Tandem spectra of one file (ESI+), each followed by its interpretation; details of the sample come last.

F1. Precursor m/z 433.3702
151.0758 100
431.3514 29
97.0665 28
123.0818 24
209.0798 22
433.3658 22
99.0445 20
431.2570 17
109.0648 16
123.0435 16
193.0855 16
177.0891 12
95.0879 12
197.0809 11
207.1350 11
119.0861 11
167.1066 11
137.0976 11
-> Likely formula C28H48O3 ([M+H]+, ion C28H49O3+). Likely class: Prenol lipids. A better scan would help confirm this. Estimated probability 0.85. Retention 9.2 min.
Fragment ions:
- 99.0445 = C5H7O2+
- 109.0648 = C7H9O+
- 119.0861 = C9H11+
- 123.0435 = C7H7O2+
- 123.0818 = C8H11O+
- 137.0976 = C9H13O+
- 151.0758 = C9H11O2+
- 167.1066 = C10H15O2+
- 177.0891 = C11H13O2+
- 193.0855 = C11H13O3+
- 433.3658 = C28H49O3+ (precursor)
Ranked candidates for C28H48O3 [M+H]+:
- 13'-Hydroxy-gamma-tocopherol, Cc1c(O)cc2c(c1C)OC(C)(CCCC(C)CCCC(C)CCCC(C)CO)CC2: 26%
- Cc1cc(O)c(C)c2c1OC(C)(CCCC(C)CCCC(C)CCCC(C)CO)CC2 (in silico): 3%
- other: 71%

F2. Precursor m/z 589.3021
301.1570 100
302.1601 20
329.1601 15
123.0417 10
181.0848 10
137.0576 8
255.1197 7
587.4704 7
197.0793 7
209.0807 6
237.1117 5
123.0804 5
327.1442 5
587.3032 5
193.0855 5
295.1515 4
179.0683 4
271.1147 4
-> Likely formula C33H40N4O6 ([M+H]+, ion C33H41N4O6+). A better scan would help confirm this. Estimated probability 0.72. Retention 9.5 min.
Fragment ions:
- 123.0417 = C2H7N2O4+
- 123.0804 = C8H11O+
- 181.0848 = C10H13O3+
- 193.0855 = C11H13O3+
- 295.1515 = C16H23O5+
- 327.1442 = C17H19N4O3+
- 329.1601 = C17H21N4O3+
Ranked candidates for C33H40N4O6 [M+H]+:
- CCC1=C(C)C(=Cc2[nH]c(Cc3[nH]c(C=C4NC(=O)C(CC)=C4C)c(C)c3CCC(=O)O)c(CCC(=O)O)c2C)NC1=O: 18%
- CCC1=C(C)C(=Cc2[nH]c(Cc3[nH]c(C=C4NC(=O)C(C)=C4CC)c(C)c3CCC(=O)O)c(CCC(=O)O)c2C)NC1=O: 14%
- CCC1=C(C)C(=O)N=C1Cc1[nH]c(Cc2[nH]c(CC3=NC(=O)C(C)=C3CC)c(C)c2CCC(=O)O)c(CCC(=O)O)c1C: 5%
- CCC1=C(C)C(=O)NC1=Cc1[nH]c(Cc2[nH]c(CC3=NC(=O)C(C)=C3CC)c(CCC(=O)O)c2C)c(C)c1CCC(=O)O: 3%
- other: 60%

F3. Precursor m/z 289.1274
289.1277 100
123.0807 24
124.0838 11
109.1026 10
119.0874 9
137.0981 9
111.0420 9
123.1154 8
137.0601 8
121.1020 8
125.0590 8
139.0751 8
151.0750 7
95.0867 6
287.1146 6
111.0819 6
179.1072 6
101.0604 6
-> Fragments with one fitting formula: 121.1020 C9H13+, 111.0819 C7H11O+, 109.1026 C8H13+, 95.0867 C7H11+. No confident formula. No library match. Retention 9.5 min.

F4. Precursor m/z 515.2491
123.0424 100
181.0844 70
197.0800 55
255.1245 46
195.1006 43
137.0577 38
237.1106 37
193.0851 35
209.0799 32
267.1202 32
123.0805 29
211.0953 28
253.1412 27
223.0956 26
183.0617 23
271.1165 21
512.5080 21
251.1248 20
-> No confident formula. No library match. Retention 9.6 min.

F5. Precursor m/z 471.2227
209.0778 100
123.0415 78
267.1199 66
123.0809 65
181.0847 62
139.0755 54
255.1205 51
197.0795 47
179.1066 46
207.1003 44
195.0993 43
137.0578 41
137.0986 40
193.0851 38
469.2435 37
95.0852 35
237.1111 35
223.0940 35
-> No confident formula. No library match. Retention 9.6 min.

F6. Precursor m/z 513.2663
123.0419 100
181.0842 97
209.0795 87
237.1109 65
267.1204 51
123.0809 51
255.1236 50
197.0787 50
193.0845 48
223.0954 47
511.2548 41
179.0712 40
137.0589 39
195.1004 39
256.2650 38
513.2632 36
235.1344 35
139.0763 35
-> No confident formula. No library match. Retention 9.7 min.

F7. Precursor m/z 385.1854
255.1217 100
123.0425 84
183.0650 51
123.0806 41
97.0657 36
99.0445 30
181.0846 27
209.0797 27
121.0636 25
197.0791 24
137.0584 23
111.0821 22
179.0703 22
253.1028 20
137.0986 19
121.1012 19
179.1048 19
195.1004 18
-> Tentative formulas, best first: C19H29O8+, score 0.66. If right, neutral C19H28O8, [M+H]+. If C19H29O8+: peaks explained: 255.1217 C13H19O5+, 209.0797 C11H13O4+, 197.0791 C10H13O4+, 195.1004 C11H15O3+, 183.0650 C9H11O4+, 181.0846 C10H13O3+, 179.1048 C11H15O2+, 179.0703 C10H11O3+, 137.0584 C8H9O2+, 123.0806 C8H11O+, 123.0425 C7H7O2+, 121.1012 C9H13+, 121.0636 C8H9O+, 99.0445 C5H7O2+, 97.0657 C6H9O+. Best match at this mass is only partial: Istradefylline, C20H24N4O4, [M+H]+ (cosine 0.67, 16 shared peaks). Retention 9.8 min.

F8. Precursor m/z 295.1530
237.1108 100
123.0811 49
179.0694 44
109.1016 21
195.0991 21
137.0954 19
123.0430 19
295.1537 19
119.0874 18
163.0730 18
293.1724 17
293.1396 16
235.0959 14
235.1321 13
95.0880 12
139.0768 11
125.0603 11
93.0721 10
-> Ion formula probably C14H24NaO5+. A better scan would help confirm this. Estimated probability 0.59. Retention 9.8 min.
Fragment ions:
- 109.1016 = C8H13+
- 123.0811 = C8H11O+
- 125.0603 = C7H9O2+
- 137.0954 = C9H13O+
- 139.0768 = C8H11O2+
- 163.0730 = C8H12NaO2+
- 179.0694 = C8H12NaO3+
- 195.0991 = C9H16NaO3+
- 235.0959 = C11H16NaO4+
- 295.1537 = C14H24NaO5+ (precursor)

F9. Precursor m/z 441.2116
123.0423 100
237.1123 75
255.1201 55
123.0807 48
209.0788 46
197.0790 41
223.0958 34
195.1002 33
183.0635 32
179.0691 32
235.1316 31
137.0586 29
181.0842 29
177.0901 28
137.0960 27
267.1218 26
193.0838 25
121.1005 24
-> No confident formula. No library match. Retention 9.8 min.

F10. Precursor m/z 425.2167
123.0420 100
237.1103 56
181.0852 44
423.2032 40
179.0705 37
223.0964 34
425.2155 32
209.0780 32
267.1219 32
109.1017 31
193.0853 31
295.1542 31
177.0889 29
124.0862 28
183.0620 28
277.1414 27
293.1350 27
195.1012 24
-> Likely formula C20H34O8 ([M+Na]+, ion C20H34NaO8+). A better scan would help confirm this. Estimated probability 0.72. Retention 9.8 min.
Fragment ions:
- 109.1017 = C8H13+
- 123.0420 = C5H8NaO2+
- 177.0889 = C9H14NaO2+
- 179.0705 = C10H11O3+
- 183.0620 = C7H12NaO4+
- 195.1012 = C11H15O3+
- 209.0780 = C9H14NaO4+
- 277.1414 = C14H22NaO4+
- 293.1350 = C14H22NaO5+
- 425.2155 = C20H34NaO8+ (precursor)

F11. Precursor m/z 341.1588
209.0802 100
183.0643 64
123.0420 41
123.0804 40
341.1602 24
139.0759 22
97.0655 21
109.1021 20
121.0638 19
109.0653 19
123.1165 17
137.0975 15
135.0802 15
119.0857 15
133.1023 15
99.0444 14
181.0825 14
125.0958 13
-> Likely formula C15H26O7 ([M+Na]+, ion C15H26NaO7+). A better scan would help confirm this. Estimated probability 0.75. Retention 9.9 min.
Fragment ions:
- 97.0655 = C6H9O+
- 99.0444 = C5H7O2+
- 109.0653 = C7H9O+
- 109.1021 = C8H13+
- 119.0857 = C9H11+
- 123.0420 = C5H8NaO2+
- 123.0804 = C8H11O+
- 123.1165 = C9H15+
- 125.0958 = C8H13O+
- 135.0802 = C9H11O+
- 137.0975 = C9H13O+
- 139.0759 = C8H11O2+
- 181.0825 = C8H14NaO3+
- 209.0802 = C9H14NaO4+
- 341.1602 = C15H26NaO7+ (precursor)

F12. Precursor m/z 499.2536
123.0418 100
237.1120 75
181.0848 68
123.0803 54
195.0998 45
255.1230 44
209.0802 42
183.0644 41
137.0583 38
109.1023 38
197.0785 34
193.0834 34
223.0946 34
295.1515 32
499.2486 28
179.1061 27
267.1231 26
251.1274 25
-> Fragments with one fitting formula: 109.1023 C8H13+. No confident formula. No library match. Retention 9.9 min.

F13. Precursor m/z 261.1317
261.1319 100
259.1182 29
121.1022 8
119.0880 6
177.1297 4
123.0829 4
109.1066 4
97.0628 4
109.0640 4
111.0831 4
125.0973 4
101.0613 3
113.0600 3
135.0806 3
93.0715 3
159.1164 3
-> Fragments with one fitting formula: 121.1022 C9H13+, 93.0715 C7H9+. No confident formula. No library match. Retention 9.9 min.

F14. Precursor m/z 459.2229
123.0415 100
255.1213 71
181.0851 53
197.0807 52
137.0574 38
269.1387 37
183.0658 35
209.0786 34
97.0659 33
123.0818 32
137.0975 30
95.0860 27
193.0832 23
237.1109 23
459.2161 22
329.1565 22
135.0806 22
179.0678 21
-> Fragments with one fitting formula: 137.0975 C9H13O+, 123.0818 C8H11O+, 95.0860 C7H11+. Tentative formulas, best first: C23H31N4O6+, score 0.09. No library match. Retention 9.9 min.

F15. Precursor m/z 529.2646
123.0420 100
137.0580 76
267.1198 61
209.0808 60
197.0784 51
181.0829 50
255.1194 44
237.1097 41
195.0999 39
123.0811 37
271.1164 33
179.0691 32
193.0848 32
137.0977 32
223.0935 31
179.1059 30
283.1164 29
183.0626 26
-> Fragments with one fitting formula: 137.0977 C9H13O+. No confident formula. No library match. Retention 10.0 min.

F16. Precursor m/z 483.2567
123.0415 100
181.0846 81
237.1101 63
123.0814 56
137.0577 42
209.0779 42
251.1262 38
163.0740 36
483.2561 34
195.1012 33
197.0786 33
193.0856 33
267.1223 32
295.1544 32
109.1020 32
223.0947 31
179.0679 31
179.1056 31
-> Fragments with one fitting formula: 109.1020 C8H13+. Tentative formulas, best first: C23H40NaO9+, score 0.14. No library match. Retention 10.0 min.

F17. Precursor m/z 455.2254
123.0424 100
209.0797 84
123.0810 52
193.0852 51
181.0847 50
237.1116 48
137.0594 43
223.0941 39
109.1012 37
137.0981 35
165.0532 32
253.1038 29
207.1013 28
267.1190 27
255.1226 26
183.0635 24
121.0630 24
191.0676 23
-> Likely formula C21H36O9 ([M+Na]+, ion C21H36NaO9+). A better scan would help confirm this. Estimated probability 0.84. Retention 10.0 min.
Fragment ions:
- 109.1012 = C8H13+
- 123.0810 = C8H11O+
- 137.0594 = C8H9O2+
- 191.0676 = C9H12NaO3+
- 253.1038 = C11H18NaO5+
- 267.1190 = C12H20NaO5+

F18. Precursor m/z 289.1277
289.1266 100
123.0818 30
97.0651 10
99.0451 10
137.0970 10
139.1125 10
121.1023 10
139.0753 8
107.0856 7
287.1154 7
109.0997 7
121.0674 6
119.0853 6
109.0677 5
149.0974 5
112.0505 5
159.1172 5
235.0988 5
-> Tentative formulas, best first: C13H21O7+, score 0.87. If right, neutral C13H20O7, [M+H]+. If C13H21O7+: main product ions: 235.0988 C13H15O4+, 159.1172 C12H15+, 149.0974 C10H13O+, 139.1125 C9H15O+, 139.0753 C8H11O2+, 137.0970 C9H13O+, 123.0818 C8H11O+, 121.1023 C9H13+, 119.0853 C9H11+, 109.0997 C8H13+, 107.0856 C8H11+, 99.0451 C5H7O2+, 97.0651 C6H9O+. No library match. Retention 10.1 min.

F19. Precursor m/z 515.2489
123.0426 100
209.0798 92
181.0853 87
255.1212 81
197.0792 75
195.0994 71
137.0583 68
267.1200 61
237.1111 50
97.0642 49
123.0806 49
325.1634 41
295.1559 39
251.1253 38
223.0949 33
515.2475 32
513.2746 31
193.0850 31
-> Tentative formulas, best first: C25H39O11+, score 0.36. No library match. Retention 10.1 min.

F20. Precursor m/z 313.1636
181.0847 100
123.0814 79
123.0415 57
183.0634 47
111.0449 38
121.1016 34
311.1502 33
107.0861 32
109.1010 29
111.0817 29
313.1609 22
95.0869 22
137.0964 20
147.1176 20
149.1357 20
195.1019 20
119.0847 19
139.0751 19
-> Ion formula probably C14H26NaO6+. This ion alone may not settle the call. Estimated probability 0.52. Retention 10.1 min.
Fragment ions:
- 95.0869 = C7H11+
- 107.0861 = C8H11+
- 109.1010 = C8H13+
- 111.0449 = C6H7O2+
- 111.0817 = C7H11O+
- 121.1016 = C9H13+
- 123.0415 = C5H8NaO2+
- 123.0814 = C8H11O+
- 137.0964 = C9H13O+
- 139.0751 = C8H11O2+
- 147.1176 = C11H15+
- 181.0847 = C8H14NaO3+
- 183.0634 = C7H12NaO4+
- 195.1019 = C11H15O3+
- 313.1609 = C14H26NaO6+ (precursor)

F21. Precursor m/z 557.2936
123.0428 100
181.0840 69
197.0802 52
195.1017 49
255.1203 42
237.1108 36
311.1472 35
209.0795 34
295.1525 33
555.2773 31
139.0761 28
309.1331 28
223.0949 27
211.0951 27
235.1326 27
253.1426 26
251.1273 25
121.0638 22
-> Tentative formulas, best first: C28H45O11+, score 0.17. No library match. Retention 10.1 min.

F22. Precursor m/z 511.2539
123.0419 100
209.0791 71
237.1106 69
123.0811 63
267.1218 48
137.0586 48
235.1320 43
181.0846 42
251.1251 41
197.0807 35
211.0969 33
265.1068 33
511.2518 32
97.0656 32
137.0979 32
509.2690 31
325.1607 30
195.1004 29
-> No confident formula. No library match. Retention 10.1 min.

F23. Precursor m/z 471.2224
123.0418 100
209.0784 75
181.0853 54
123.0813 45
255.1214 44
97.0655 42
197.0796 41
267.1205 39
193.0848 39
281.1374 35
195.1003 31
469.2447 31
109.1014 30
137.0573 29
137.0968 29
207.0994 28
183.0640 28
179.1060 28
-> Fragments with one fitting formula: 109.1014 C8H13+. No confident formula. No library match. Retention 10.2 min.

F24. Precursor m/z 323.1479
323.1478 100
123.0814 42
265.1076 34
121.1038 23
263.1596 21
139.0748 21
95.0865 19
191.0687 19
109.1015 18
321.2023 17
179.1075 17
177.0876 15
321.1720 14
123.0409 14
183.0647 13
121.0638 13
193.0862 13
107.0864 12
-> Ion formula probably C15H24NaO6+. The call may need more than this one scan. Estimated probability 0.67. Retention 10.2 min.
Fragment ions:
- 95.0865 = C7H11+
- 107.0864 = C8H11+
- 109.1015 = C8H13+
- 123.0409 = C5H8NaO2+
- 123.0814 = C8H11O+
- 139.0748 = C8H11O2+
- 177.0876 = C9H14NaO2+
- 179.1075 = C11H15O2+
- 191.0687 = C9H12NaO3+
- 193.0862 = C11H13O3+
- 323.1478 = C15H24NaO6+ (precursor)

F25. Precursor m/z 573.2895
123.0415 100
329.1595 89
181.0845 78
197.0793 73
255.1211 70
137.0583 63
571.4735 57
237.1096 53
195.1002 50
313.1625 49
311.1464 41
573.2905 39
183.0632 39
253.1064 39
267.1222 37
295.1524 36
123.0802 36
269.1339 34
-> Tentative formulas, best first: C26H46NaO12+, score 0.10. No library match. Retention 10.2 min.

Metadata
Organism or sample type: Homo sapiens
Mass spectrometer: maXis
Study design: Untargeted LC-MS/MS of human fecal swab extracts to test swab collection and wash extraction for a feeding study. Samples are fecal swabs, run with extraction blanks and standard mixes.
Sample metadata: material: feces (swab extract); method: C18 RP-UHPLC, positive ESI, Bruker maXis Impact HD; extract: 90% ethanol, resuspended in 50% methanol
Dataset: feeding study
Tags: human, fecal, swab wash test
Accession: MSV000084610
